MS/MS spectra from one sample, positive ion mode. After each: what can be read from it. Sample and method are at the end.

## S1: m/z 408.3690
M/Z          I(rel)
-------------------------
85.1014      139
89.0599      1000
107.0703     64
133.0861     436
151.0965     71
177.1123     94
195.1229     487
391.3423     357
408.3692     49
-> [M+NH4]+ of C22H46O5; a weak lead is 2-[2-[2-(2-tetradecoxyethoxy)ethoxy]ethoxy]ethanol, CCCCCCCCCCCCCCOCCOCCOCCOCCO or something close to it. Likely class: Organooxygen compounds. Confidence 0.69. Elutes at 688 s.
Peaks:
  85.1014 C6H13+
  107.0703 C4H11O3+
  151.0965 C6H15O4+
  195.1229 C8H19O5+
  391.3423 C22H47O5+ (loss of NH3)
  408.3692 precursor
Structure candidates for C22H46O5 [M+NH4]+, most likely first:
  2-[2-[2-(2-tetradecoxyethoxy)ethoxy]ethoxy]ethanol, CCCCCCCCCCCCCCOCCOCCOCCOCCO, p=0.69
  none of these, p=0.31

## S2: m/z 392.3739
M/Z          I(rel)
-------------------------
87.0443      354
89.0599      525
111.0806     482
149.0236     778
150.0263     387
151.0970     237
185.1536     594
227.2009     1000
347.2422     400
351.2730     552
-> Ion formula probably C22H50NO4+. Elutes at 688 s.

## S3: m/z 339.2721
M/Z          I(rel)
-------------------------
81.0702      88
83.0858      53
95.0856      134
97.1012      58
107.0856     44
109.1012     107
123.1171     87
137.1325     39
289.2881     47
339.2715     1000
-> Candidate ion formulas, none certain: C21H39OS+ 0.83. If C21H39OS+: peaks explained: 137.1325 C10H17+, 123.1171 C9H15+, 109.1012 C8H13+, 107.0856 C8H11+, 97.1012 C7H13+, 95.0856 C7H11+, 83.0858 C6H11+, 81.0702 C6H9+. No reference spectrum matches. Elutes at 695 s.

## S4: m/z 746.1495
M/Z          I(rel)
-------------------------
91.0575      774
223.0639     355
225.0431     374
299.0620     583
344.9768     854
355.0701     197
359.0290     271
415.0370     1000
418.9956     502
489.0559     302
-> Reads as siloxane background ion. Confidence 0.95. Elutes at 695 s.

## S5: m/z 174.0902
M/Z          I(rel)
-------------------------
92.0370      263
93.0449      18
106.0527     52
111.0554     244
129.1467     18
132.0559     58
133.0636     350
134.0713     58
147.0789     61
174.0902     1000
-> Losses from the precursor: HCN to 147.0789. By mass alone: 134.0713 C7H8N3+, 132.0559 C7H6N3+. No formula scored well. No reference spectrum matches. Elutes at 695 s.

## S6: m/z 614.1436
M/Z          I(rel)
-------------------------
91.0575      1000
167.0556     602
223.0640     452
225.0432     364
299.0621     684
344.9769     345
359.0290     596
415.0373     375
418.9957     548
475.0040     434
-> Reads as siloxane background ion. Confidence 0.95. Elutes at 697 s.

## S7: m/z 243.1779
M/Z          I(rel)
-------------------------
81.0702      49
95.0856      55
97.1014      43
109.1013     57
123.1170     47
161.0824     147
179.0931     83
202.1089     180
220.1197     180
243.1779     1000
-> By mass alone: 123.1170 C9H15+, 109.1013 C8H13+, 97.1014 C7H13+, 95.0856 C7H11+, 81.0702 C6H9+. No formula scored well. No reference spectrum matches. Elutes at 697 s.

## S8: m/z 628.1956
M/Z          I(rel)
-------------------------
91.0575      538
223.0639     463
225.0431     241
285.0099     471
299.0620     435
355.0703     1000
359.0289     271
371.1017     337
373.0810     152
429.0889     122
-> Reads as siloxane background ion. Confidence 0.95. Elutes at 698 s.

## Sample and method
Source given for the study: environmental samples
Instrument: Q Exactive
Study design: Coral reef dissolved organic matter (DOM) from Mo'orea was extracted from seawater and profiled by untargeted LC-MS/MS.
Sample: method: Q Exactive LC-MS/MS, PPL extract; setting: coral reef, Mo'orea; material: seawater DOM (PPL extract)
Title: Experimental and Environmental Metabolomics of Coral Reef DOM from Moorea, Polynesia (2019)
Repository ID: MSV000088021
